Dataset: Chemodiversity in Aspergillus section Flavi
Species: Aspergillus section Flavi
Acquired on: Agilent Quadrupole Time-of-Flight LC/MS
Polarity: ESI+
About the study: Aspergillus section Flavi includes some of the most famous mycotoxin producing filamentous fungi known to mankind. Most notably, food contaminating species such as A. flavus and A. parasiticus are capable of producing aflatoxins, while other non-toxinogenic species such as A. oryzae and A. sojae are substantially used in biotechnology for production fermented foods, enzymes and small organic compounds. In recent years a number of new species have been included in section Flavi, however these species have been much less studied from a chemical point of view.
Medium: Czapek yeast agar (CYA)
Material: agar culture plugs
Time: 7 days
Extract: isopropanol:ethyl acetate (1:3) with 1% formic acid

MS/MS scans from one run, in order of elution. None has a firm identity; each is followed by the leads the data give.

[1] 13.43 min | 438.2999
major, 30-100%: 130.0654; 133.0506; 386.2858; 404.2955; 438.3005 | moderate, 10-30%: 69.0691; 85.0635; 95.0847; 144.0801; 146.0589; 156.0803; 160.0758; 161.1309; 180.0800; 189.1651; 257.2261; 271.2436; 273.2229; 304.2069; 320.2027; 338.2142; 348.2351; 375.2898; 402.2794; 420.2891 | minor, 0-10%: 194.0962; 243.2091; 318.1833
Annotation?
Ion formula probably C28H40NO3+.

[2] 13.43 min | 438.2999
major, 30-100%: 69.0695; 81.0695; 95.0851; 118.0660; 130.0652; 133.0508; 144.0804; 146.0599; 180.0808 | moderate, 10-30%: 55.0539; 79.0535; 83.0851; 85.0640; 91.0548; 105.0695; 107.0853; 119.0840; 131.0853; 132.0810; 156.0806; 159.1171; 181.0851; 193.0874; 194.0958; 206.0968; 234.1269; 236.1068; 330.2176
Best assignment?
Ion formula probably C28H40NO3+.
Peaks:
- 55.0539 C4H7+
- 69.0695 C5H9+
- 79.0535 C6H7+
- 81.0695 C6H9+
- 83.0851 C6H11+
- 85.0640 C5H9O+
- 91.0548 C7H7+
- 95.0851 C7H11+
- 105.0695 C8H9+
- 107.0853 C8H11+
- 130.0652 C9H8N+
- 131.0853 C10H11+
- 132.0810 C9H10N+
- 144.0804 C10H10N+
- 146.0599 C9H8NO+
- 156.0806 C11H10N+
- 159.1171 C12H15+
- 180.0808 C13H10N+
- 193.0874 C14H11N+•
- 194.0958 C14H12N+
- 206.0968 C15H12N+
- 234.1269 C17H16N+
- 236.1068 C16H14NO+
- 330.2176 C21H30O3+•

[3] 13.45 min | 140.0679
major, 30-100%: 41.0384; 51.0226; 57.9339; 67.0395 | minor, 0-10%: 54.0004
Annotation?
Ion formula probably C5H11NNaO2+.
Possible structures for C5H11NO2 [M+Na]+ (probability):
- 0.28 Isovaline, CCC(C)(N)C(=O)O
- 0.72 other
Peaks:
- 41.0384 C3H5+ loss of C2H6NNaO2
- 51.0226 C4H3+ loss of CH8NNaO2

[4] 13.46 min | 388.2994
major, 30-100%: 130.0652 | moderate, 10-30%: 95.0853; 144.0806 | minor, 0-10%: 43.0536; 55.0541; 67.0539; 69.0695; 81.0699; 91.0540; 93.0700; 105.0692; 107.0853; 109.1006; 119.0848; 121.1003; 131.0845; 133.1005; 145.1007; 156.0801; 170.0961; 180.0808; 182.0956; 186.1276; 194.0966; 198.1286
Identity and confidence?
Ion formula probably C28H38N+.
Peaks:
- 43.0536 C3H7+
- 69.0695 C5H9+
- 81.0699 C6H9+
- 93.0700 C7H9+
- 95.0853 C7H11+
- 105.0692 C8H9+
- 107.0853 C8H11+
- 109.1006 C8H13+
- 119.0848 C9H11+
- 130.0652 C9H8N+
- 133.1005 C10H13+
- 144.0806 C10H10N+
- 145.1007 C11H13+
- 180.0808 C13H10N+
- 186.1276 C13H16N+
- 194.0966 C14H12N+

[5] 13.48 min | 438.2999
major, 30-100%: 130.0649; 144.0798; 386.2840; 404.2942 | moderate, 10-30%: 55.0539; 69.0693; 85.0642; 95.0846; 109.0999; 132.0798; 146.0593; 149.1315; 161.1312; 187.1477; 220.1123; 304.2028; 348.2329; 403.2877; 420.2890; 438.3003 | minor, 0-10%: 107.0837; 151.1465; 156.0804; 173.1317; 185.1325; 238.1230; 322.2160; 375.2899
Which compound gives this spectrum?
C28H40NO3+; most likely C28H39NO3 as [M+H]+. No structure assigned.
Peaks:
- 55.0539 C4H7+
- 69.0693 C5H9+
- 85.0642 C5H9O+
- 95.0846 C7H11+
- 130.0649 C9H8N+
- 132.0798 C9H10N+
- 144.0798 C10H10N+
- 146.0593 C9H8NO+
- 149.1315 C11H17+
- 156.0804 C11H10N+
- 173.1317 C13H17+
- 185.1325 C14H17+
- 187.1477 C14H19+
- 220.1123 C16H14N+
- 238.1230 C16H16NO+
- 304.2028 C19H28O3+•
- 322.2160 C22H28NO+
- 348.2329 C24H30NO+ loss of C4H10O2
- 403.2877 C28H37NO+•
- 420.2890 C28H38NO2+ loss of H2O
- 438.3003 C28H40NO3+ (precursor)

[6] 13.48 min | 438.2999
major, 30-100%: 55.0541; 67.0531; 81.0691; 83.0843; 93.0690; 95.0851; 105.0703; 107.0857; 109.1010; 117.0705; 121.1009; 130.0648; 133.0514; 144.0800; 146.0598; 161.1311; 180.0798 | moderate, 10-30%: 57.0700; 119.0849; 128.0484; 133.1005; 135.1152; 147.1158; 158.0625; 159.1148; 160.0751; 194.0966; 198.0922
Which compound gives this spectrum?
Ion formula probably C28H40NO3+.
Peaks:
- 55.0541 C4H7+
- 57.0700 C4H9+
- 67.0531 C5H7+
- 81.0691 C6H9+
- 93.0690 C7H9+
- 95.0851 C7H11+
- 105.0703 C8H9+
- 107.0857 C8H11+
- 109.1010 C8H13+
- 117.0705 C9H9+
- 119.0849 C9H11+
- 121.1009 C9H13+
- 128.0484 C9H6N+
- 130.0648 C9H8N+
- 133.0514 C8H7NO+•
- 133.1005 C10H13+
- 144.0800 C10H10N+
- 146.0598 C9H8NO+
- 147.1158 C11H15+
- 160.0751 C10H10NO+
- 180.0798 C13H10N+
- 194.0966 C14H12N+

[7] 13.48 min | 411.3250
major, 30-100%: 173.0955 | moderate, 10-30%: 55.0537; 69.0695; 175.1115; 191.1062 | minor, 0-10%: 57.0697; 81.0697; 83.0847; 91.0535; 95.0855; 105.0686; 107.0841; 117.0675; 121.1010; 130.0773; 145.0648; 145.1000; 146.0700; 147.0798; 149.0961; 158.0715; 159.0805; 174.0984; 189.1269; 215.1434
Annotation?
C28H43O2+; most likely C28H42O2 as [M+H]+. No structure assigned. Class: Steroids and steroid derivatives.
Possible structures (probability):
- 0.38 CC(C)C(C)C=CC(C)C1CCC2C3=C(CCC21C)C1(C)CCC(O)CC1=CC3=O as [M+H]+
- 0.05 Ergosterol peroxide, CC(C)C(C)C=CC(C)C1CCC2C1(C)CCC1C23C=CC2(CC(O)CCC12C)OO3 as [M+H-H2O]+
- 0.57 other
Peaks:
- 55.0537 C4H7+
- 57.0697 C4H9+
- 69.0695 C5H9+
- 81.0697 C6H9+
- 83.0847 C6H11+
- 91.0535 C7H7+
- 121.1010 C9H13+
- 145.0648 C10H9O+
- 145.1000 C11H13+
- 147.0798 C10H11O+
- 149.0961 C10H13O+
- 159.0805 C11H11O+
- 173.0955 C12H13O+
- 175.1115 C12H15O+
- 189.1269 C13H17O+
- 191.1062 C12H15O2+

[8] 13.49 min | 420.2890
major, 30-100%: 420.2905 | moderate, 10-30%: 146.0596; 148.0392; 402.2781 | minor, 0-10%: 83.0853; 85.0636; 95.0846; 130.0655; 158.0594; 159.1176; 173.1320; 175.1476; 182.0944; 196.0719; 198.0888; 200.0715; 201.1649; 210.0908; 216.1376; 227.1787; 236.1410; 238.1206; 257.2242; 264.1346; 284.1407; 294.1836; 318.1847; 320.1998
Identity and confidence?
Ion formula probably C28H38NO2+.
Possible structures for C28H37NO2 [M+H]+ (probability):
- 0.08 CC(=O)C1CCC2C3CCC4CC(O)(C#Cc5ccccn5)CCC4(C)C3CCC12C
- 0.04 CC(C)(O)C1CC2CC23C(CCC2(C)C3CCC3Cc4c([nH]c5ccccc45)C32C)O1
- 0.04 CC(=O)C1CCC2C3CCC4CC(O)(C#Cc5cccnc5)CCC4(C)C3CCC12C
- 0.84 other
Peaks:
- 83.0853 C6H11+
- 95.0846 C7H11+
- 130.0655 C9H8N+
- 146.0596 C9H8NO+
- 148.0392 C8H6NO2+
- 158.0594 C10H8NO+
- 173.1320 C13H17+
- 175.1476 C13H19+
- 210.0908 C14H12NO+
- 216.1376 C14H18NO+
- 227.1787 C17H23+
- 294.1836 C20H24NO+
- 318.1847 C22H24NO+
- 320.1998 C22H26NO+
- 402.2781 C28H36NO+ loss of H2O
- 420.2905 C28H38NO2+ (precursor)

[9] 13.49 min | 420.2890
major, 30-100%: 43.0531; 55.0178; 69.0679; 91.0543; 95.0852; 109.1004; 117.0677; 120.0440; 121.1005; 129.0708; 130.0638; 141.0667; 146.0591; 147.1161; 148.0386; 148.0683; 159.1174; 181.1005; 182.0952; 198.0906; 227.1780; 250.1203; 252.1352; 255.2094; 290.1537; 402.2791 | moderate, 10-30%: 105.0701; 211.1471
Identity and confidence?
Ion formula probably C28H38NO2+. A better scan would help confirm this.
Peaks:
- 55.0178 C3H3O+
- 91.0543 C7H7+
- 95.0852 C7H11+
- 105.0701 C8H9+
- 109.1004 C8H13+
- 120.0440 C7H6NO+
- 121.1005 C9H13+
- 146.0591 C9H8NO+
- 147.1161 C11H15+
- 148.0386 C8H6NO2+
- 159.1174 C12H15+
- 181.1005 C14H13+
- 182.0952 C13H12N+
- 198.0906 C13H12NO+
- 211.1471 C16H19+
- 255.2094 C19H27+
- 290.1537 C20H20NO+
- 402.2791 C28H36NO+ loss of H2O

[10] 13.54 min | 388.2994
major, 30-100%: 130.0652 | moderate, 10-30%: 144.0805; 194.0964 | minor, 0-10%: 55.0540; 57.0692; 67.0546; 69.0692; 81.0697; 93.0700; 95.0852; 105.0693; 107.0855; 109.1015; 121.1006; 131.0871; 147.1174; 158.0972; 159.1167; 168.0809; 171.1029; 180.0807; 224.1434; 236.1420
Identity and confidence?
Ion formula probably C28H38N+.
Peaks:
- 55.0540 C4H7+
- 69.0692 C5H9+
- 81.0697 C6H9+
- 93.0700 C7H9+
- 95.0852 C7H11+
- 105.0693 C8H9+
- 107.0855 C8H11+
- 109.1015 C8H13+
- 121.1006 C9H13+
- 130.0652 C9H8N+
- 144.0805 C10H10N+
- 147.1174 C11H15+
- 159.1167 C12H15+
- 180.0807 C13H10N+
- 194.0964 C14H12N+

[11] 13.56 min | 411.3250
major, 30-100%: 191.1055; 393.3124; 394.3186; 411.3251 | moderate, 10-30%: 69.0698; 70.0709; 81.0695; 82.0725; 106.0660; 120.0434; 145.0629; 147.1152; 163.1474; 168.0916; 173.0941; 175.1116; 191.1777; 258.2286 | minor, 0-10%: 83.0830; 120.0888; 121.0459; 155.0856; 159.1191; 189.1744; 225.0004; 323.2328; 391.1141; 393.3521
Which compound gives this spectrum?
The ion is C28H43O2+.

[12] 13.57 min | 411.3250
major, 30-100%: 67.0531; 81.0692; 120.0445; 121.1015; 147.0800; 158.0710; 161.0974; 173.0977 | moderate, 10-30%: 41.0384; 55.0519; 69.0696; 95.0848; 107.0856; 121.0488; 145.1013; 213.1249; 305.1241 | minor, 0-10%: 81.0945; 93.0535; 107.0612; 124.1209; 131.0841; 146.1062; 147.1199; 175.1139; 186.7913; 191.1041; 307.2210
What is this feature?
Ion formula probably C28H43O2+. Class: Steroids and steroid derivatives.
Possible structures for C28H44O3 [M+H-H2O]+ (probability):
- 0.30 Ergosterol peroxide, CC(C)C(C)C=CC(C)C1CCC2C1(C)CCC1C23C=CC2(CC(O)CCC12C)OO3
- 0.70 other
Peaks:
- 41.0384 C3H5+
- 67.0531 C5H7+
- 69.0696 C5H9+
- 81.0692 C6H9+
- 95.0848 C7H11+
- 107.0856 C8H11+
- 121.1015 C9H13+
- 145.1013 C11H13+
- 147.0800 C10H11O+

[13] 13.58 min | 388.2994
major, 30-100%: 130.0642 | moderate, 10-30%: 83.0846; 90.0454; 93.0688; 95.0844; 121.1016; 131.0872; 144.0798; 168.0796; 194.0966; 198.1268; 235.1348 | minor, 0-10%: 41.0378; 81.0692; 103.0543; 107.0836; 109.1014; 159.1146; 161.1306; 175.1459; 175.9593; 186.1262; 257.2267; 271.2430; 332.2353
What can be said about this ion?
Ion formula probably C28H38N+.
Peaks:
- 81.0692 C6H9+
- 83.0846 C6H11+
- 90.0454 C7H6+•
- 93.0688 C7H9+
- 95.0844 C7H11+
- 103.0543 C8H7+
- 109.1014 C8H13+
- 121.1016 C9H13+
- 130.0642 C9H8N+
- 144.0798 C10H10N+
- 168.0796 C12H10N+
- 194.0966 C14H12N+
- 198.1268 C14H16N+
- 235.1348 C17H17N+•
- 257.2267 C19H29+

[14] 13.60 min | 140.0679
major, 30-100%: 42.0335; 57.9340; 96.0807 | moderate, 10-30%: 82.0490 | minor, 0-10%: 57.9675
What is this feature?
Ion formula probably C5H11NNaO2+. A better scan would help confirm this.

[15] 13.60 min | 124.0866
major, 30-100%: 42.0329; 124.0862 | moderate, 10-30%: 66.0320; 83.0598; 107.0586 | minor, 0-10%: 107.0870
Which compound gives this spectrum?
Tentatively 3,3'-Iminobispropanenitrile, N#CCCNCCC#N (C6H9N3, [M+H]+). A better scan would help confirm this.
Possible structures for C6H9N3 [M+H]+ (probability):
- 0.51 3,3'-Iminobispropanenitrile, N#CCCNCCC#N
- 0.05 2,5-dimethylpyrimidin-4-amine, Cc1ncc(C)c(N)n1
- 0.44 other
Peaks:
- 42.0329 C2H4N+ loss of C4H6N2
- 83.0598 C4H7N2+ loss of C2H3N
- 124.0862 C6H10N3+ (precursor)

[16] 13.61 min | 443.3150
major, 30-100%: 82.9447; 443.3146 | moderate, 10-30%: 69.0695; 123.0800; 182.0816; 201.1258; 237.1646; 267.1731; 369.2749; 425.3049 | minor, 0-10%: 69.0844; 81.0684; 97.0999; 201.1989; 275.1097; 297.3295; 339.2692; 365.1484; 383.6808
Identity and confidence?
Ion formula probably C28H43O4+.

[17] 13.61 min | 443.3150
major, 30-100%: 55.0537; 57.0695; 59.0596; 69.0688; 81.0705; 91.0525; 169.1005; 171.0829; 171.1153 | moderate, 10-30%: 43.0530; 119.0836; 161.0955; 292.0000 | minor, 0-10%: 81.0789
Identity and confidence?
Ion formula probably C28H43O4+.

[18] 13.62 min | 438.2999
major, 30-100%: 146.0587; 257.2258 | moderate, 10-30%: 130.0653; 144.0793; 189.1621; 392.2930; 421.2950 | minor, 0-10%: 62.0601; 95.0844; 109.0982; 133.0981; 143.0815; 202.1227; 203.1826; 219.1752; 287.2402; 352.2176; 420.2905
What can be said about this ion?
Ion formula probably C28H40NO3+.

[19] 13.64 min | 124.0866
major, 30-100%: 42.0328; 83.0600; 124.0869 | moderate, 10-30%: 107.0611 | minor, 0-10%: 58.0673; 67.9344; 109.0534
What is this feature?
The ion is C6H10N3+. A better scan would help confirm this.
Peaks:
- 42.0328 C2H4N+ loss of C4H6N2
- 83.0600 C4H7N2+ loss of C2H3N
- 107.0611 C6H7N2+ loss of NH3
- 124.0869 C6H10N3+ (precursor)
